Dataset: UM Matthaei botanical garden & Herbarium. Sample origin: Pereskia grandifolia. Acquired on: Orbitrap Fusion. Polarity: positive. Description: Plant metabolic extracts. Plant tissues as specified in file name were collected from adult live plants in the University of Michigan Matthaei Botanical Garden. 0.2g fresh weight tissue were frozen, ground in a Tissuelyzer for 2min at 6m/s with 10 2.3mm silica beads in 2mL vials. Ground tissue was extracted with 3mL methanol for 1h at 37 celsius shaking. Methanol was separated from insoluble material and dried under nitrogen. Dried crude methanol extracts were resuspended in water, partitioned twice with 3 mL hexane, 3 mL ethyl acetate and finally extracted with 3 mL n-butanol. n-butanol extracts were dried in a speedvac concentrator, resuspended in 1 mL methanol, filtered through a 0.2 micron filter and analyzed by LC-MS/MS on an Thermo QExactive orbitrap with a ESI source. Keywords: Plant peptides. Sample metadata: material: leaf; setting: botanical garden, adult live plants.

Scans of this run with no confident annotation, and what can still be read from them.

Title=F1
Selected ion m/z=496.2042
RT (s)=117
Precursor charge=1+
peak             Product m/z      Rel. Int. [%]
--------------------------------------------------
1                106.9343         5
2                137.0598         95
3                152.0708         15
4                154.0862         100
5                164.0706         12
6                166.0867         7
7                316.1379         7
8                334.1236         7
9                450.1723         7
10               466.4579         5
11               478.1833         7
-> Small ions: 166.0867 C9H12NO2+, 154.0862 C8H12NO2+, 152.0708 C8H10NO2+, 137.0598 C8H9O2+. No formula scored well. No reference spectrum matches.

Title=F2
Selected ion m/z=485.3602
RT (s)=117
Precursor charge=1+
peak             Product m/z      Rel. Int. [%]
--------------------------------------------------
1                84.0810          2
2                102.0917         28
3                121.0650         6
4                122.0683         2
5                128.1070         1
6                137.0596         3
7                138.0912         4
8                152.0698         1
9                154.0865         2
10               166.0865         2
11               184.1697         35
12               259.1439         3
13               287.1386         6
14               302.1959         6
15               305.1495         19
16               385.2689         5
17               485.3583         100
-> Ion C26H49N2O6+, likely [M+H]+ of C26H48N2O6; structure open. A better scan would help confirm this.
Assigned peaks: 485.3583 precursor; 385.2689 C20H37N2O5+ (loss of C6H12O); 302.1959 C15H28NO5+ (loss of C11H21NO); 259.1439 C15H19N2O2+; 184.1697 C11H22NO+; 166.0865 C9H12NO2+; 154.0865 C8H12NO2+; 152.0698 C8H10NO2+; 138.0912 C8H12NO+; 137.0596 C8H9O2+; 128.1070 C7H14NO+; 121.0650 C8H9O+; 102.0917 C5H12NO+; 84.0810 C5H10N+
Chance of each structure for C26H48N2O6 [M+H]+: CC1(C)CC(OC(=O)CCC(=O)OC2CC(C)(C)N(CCO)C(C)(C)C2)CC(C)(C)N1CCO 46%; CCON1C(C)(C)CC(OC(=O)CCC(=O)OC2CC(C)(C)N(OCC)C(C)(C)C2)CC1(C)C 3%; other 51%

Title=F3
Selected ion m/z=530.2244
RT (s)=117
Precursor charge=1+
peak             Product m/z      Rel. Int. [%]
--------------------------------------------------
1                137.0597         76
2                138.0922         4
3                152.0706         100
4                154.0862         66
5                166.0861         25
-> Ion formula C24H36NO12+; adduct and structure open. A better scan would help confirm this.
Assigned peaks: 166.0861 C9H12NO2+; 154.0862 C8H12NO2+; 152.0706 C8H10NO2+; 137.0597 C8H9O2+

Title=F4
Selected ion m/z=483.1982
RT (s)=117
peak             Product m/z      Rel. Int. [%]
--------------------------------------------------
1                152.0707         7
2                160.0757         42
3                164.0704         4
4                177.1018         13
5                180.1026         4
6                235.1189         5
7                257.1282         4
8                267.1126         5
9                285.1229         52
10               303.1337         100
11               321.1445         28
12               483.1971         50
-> Ion C22H31N2O10+, likely [M+H]+ of C22H30N2O10; structure open.
Assigned peaks: 483.1971 precursor; 321.1445 C16H21N2O5+ (loss of C6H10O5); 303.1337 C16H19N2O4+ (loss of C6H12O6); 285.1229 C16H17N2O3+ (loss of C6H14O7); 257.1282 C15H17N2O2+; 180.1026 C10H14NO2+; 177.1018 C10H13N2O+; 164.0704 C9H10NO2+; 160.0757 C10H10NO+; 152.0707 C8H10NO2+

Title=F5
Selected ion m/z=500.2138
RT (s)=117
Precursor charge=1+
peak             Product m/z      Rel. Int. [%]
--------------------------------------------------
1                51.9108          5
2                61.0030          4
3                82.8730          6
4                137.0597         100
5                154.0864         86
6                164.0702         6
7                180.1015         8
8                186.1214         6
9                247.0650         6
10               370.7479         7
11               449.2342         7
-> Ion C23H34NO11+, likely [M+H]+ of C23H33NO11; structure open. A better scan would help confirm this.
Assigned peaks: 247.0650 C6H15O10+; 180.1015 C10H14NO2+; 164.0702 C9H10NO2+; 154.0864 C8H12NO2+; 137.0597 C8H9O2+

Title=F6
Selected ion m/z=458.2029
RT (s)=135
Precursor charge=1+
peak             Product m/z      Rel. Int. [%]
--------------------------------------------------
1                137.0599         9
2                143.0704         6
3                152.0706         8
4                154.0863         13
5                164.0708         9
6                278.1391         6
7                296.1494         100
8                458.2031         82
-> Neutral losses: C6H10O5 to 296.1494. Formula candidates: C22H36NO5S2+ 0.71; C21H32NO10+ 0.16. If right, neutral C22H35NO5S2, [M+H]+. Under C22H36NO5S2+: peaks explained: 278.1391 C15H20NO4+, 164.0708 C9H10NO2+, 154.0863 C8H12NO2+, 152.0706 C8H10NO2+, 143.0704 C7H11O3+, 137.0599 C8H9O2+. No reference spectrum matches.

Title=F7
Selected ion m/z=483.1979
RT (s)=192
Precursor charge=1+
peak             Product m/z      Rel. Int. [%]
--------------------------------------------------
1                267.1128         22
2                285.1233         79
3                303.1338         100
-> Ion C22H31N2O10+, likely [M+H]+ of C22H30N2O10; structure open.
Assigned peaks: 303.1338 C16H19N2O4+ (loss of C6H12O6); 285.1233 C16H17N2O3+ (loss of C6H14O7)

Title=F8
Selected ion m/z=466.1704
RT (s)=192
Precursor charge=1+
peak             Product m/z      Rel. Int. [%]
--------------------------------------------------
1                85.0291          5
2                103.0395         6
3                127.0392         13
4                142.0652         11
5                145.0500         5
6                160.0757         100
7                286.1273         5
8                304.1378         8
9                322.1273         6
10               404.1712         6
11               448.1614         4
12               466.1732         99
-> Ion C22H28NO10+, likely [M+H]+ of C22H27NO10; structure open.
Assigned peaks: 466.1732 precursor; 448.1614 C22H26NO9+ (loss of H2O); 404.1712 C21H26NO7+ (loss of CH2O3); 160.0757 C10H10NO+; 145.0500 C6H9O4+; 142.0652 C10H8N+; 127.0392 C6H7O3+; 103.0395 C4H7O3+; 85.0291 C4H5O2+
Chance of each structure for C22H27NO10 [M+H]+: CC(O)(CC(=O)O)CC(=O)OCC1OC(OCc2ccc3ccccc3n2)C(O)C(O)C1O (in silico) 15%; other 85%

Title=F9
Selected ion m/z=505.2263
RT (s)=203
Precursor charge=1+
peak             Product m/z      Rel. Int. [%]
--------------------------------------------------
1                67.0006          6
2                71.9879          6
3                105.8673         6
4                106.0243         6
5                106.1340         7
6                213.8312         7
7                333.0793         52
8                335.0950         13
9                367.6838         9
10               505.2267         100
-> Ion C21H38NaO12+, likely [M+Na]+ of C21H38O12; structure open. A better scan would help confirm this.
Assigned peaks: 505.2267 precursor; 335.0950 C11H20NaO10+ (loss of C10H18O2); 333.0793 C11H18NaO10+ (loss of C10H20O2)

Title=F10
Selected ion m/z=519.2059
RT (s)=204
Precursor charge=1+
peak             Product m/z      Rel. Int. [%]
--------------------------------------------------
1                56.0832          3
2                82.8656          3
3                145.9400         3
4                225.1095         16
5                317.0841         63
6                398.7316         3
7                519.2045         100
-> Formula candidates: C21H36NaO13+ 0.15. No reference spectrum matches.

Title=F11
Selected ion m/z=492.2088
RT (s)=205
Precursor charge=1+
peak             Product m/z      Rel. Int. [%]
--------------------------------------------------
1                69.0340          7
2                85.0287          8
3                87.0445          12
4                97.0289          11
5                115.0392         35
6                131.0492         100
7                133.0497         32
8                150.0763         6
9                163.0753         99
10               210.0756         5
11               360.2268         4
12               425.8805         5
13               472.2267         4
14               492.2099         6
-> Tentatively COc1cc(C=CCO)ccc1OC1OC(COC2OCC(O)(CO)C2O)C(O)C(O)C1O or a related isomer (C21H30O12, [M+NH4]+).
Assigned peaks: 492.2099 precursor; 210.0756 C10H12NO4+; 163.0753 C10H11O2+; 150.0763 C5H12NO4+; 133.0497 C5H9O4+; 131.0492 C9H7O+; 115.0392 C5H7O3+; 97.0289 C5H5O2+; 87.0445 C4H7O2+; 85.0287 C4H5O2+; 69.0340 C4H5O+
Chance of each structure for C21H30O12 [M+NH4]+: COc1cc(C=CCO)ccc1OC1OC(CO)C(O)C(OC2OCC(O)(CO)C2O)C1O 6%; COc1cc(C=CCOC2OC(COC3OCC(O)(CO)C3O)C(O)C(O)C2O)ccc1O 4%; COc1cc(C=CCO)ccc1OC1OC(COC2OCC(O)(CO)C2O)C(O)C(O)C1O 4%; other 86%

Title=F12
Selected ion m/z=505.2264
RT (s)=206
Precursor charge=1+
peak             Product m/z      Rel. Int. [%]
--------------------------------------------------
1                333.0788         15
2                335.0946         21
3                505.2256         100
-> Ion C21H38NaO12+, likely [M+Na]+ of C21H38O12; structure open. Likely class: Fatty Acyls.
Assigned peaks: 505.2256 precursor; 335.0946 C11H20NaO10+ (loss of C10H18O2); 333.0788 C11H18NaO10+ (loss of C10H20O2)

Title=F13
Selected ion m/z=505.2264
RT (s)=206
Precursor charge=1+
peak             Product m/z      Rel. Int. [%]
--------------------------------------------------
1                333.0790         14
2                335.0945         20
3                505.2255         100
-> Ion C21H38NaO12+, likely [M+Na]+ of C21H38O12; structure open. Likely class: Fatty Acyls.
Assigned peaks: 505.2255 precursor; 335.0945 C11H20NaO10+ (loss of C10H18O2); 333.0790 C11H18NaO10+ (loss of C10H20O2)

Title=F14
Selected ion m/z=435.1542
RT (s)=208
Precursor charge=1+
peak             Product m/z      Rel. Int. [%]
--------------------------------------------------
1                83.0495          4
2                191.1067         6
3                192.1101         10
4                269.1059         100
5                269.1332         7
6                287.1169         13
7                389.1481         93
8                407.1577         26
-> Reads as metal adduct ion.

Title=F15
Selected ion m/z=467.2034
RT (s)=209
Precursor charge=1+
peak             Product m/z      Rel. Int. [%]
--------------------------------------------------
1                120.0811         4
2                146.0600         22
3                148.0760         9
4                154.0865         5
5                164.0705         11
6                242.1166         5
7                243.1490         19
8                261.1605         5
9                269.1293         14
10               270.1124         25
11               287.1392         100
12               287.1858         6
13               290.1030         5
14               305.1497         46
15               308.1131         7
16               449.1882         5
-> Ion C22H31N2O9+, likely [M+H]+ of C22H30N2O9; structure open.
Assigned peaks: 308.1131 C15H18NO6+ (loss of C7H13NO3); 305.1497 C16H21N2O4+ (loss of C6H10O5); 290.1030 C15H16NO5+ (loss of C7H15NO4); 287.1858 C15H27O5+ (loss of C7H4N2O4); 287.1392 C16H19N2O3+ (loss of C6H12O6); 270.1124 C16H16NO3+ (loss of C6H15NO6); 269.1293 C16H17N2O2+ (loss of C6H14O7); 261.1605 C15H21N2O2+; 243.1490 C15H19N2O+; 242.1166 C15H16NO2+; 164.0705 C9H10NO2+; 154.0865 C8H12NO2+; 148.0760 C9H10NO+; 146.0600 C9H8NO+; 120.0811 C8H10N+

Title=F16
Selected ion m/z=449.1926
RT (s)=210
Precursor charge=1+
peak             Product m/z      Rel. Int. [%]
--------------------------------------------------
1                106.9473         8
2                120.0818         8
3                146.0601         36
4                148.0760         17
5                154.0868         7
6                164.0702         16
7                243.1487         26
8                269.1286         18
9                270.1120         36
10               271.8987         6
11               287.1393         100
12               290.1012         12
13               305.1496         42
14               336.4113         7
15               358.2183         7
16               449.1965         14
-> Ion formula probably C22H29N2O8+.
Assigned peaks: 449.1965 precursor; 305.1496 C16H21N2O4+ (loss of C6H8O4); 287.1393 C16H19N2O3+ (loss of C6H10O5); 270.1120 C16H16NO3+ (loss of C6H13NO5); 269.1286 C16H17N2O2+ (loss of C6H12O6); 243.1487 C15H19N2O+; 164.0702 C9H10NO2+; 154.0868 C8H12NO2+; 148.0760 C9H10NO+; 146.0601 C9H8NO+; 120.0818 C8H10N+

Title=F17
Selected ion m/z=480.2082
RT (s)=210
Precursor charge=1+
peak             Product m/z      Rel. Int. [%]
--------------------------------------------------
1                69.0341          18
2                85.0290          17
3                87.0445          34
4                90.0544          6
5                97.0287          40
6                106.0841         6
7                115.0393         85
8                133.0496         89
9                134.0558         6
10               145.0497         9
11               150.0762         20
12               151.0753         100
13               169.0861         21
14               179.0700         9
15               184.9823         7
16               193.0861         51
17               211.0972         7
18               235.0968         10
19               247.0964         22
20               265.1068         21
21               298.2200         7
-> Tentatively COc1cc(CCOC2OC(COC3OCC(O)(CO)C3O)C(O)C(O)C2O)ccc1O or a related isomer (C20H30O12, [M+NH4]+).
Assigned peaks: 247.0964 C14H15O4+; 235.0968 C13H15O4+; 211.0972 C11H15O4+; 193.0861 C11H13O3+; 179.0700 C10H11O3+; 169.0861 C9H13O3+; 151.0753 C9H11O2+; 150.0762 C5H12NO4+; 145.0497 C6H9O4+; 133.0496 C5H9O4+; 115.0393 C5H7O3+; 97.0287 C5H5O2+; 87.0445 C4H7O2+; 85.0290 C4H5O2+; 69.0341 C4H5O+
Chance of each structure for C20H30O12 [M+NH4]+: COc1cc(CCOC2OC(COC3OCC(O)(CO)C3O)C(O)C(O)C2O)ccc1O 14%; COc1cc(CCO)ccc1OC1OC(COC2OCC(O)(CO)C2O)C(O)C(O)C1O 5%; other 81%

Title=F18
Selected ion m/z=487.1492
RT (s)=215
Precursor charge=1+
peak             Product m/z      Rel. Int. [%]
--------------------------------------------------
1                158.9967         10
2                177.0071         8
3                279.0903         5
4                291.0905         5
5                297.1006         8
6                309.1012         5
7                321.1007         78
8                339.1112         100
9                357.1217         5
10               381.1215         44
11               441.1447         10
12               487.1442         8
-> Neutral losses: CH2O2 to 441.1447. Formula candidates: C19H27N4O9S+ 0.37. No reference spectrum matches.

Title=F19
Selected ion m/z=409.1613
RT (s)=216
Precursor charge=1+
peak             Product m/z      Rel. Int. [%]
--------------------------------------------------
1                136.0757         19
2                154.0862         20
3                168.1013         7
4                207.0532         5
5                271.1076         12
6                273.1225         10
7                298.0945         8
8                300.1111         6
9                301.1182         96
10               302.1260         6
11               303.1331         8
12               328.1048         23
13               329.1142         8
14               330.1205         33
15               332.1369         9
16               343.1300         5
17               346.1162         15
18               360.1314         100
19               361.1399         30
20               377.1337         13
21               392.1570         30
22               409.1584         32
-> Ion C19H25N2O8+, likely [M+H]+ of C19H24N2O8; structure open. A better scan would help confirm this.
Assigned peaks: 409.1584 precursor; 392.1570 C19H24N2O7+•; 377.1337 C18H21N2O7+ (loss of CH4O); 361.1399 C18H21N2O6+ (loss of CH4O2); 360.1314 C18H20N2O6+•; 346.1162 C17H18N2O6+•; 330.1205 C17H18N2O5+•; 329.1142 C17H17N2O5+ (loss of C2H8O3); 328.1048 C17H16N2O5+•; 303.1331 C16H19N2O4+ (loss of C3H6O4); 301.1182 C16H17N2O4+ (loss of C3H8O4); 273.1225 C15H17N2O3+ (loss of C4H8O5); 271.1076 C15H15N2O3+ (loss of C4H10O5); 168.1013 C9H14NO2+; 154.0862 C8H12NO2+; 136.0757 C8H10NO+

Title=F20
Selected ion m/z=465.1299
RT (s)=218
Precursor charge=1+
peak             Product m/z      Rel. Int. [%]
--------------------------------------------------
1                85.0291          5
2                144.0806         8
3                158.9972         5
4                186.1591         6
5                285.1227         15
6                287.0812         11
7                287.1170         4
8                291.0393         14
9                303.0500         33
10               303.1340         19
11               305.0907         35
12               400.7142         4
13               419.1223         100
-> Reads as metal adduct ion.

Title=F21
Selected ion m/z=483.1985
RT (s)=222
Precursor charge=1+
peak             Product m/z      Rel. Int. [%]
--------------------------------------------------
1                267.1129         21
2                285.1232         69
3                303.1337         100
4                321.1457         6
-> Ion C22H31N2O10+, likely [M+H]+ of C22H30N2O10; structure open.
Assigned peaks: 303.1337 C16H19N2O4+ (loss of C6H12O6); 285.1232 C16H17N2O3+ (loss of C6H14O7)

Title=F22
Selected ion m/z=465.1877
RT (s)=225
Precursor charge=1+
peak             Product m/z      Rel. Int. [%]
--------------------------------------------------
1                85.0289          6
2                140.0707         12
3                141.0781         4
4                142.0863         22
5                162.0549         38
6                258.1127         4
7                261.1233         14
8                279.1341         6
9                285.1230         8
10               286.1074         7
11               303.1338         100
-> Ion C22H29N2O9+, likely [M+H]+ of C22H28N2O9; structure open. A better scan would help confirm this.
Assigned peaks: 303.1338 C16H19N2O4+ (loss of C6H10O5); 286.1074 C16H16NO4+ (loss of C6H13NO5); 285.1230 C16H17N2O3+ (loss of C6H12O6); 279.1341 C14H19N2O4+ (loss of C8H10O5); 261.1233 C14H17N2O3+; 258.1127 C15H16NO3+; 162.0549 C9H8NO2+; 142.0863 C7H12NO2+; 140.0707 C7H10NO2+; 85.0289 C4H5O2+
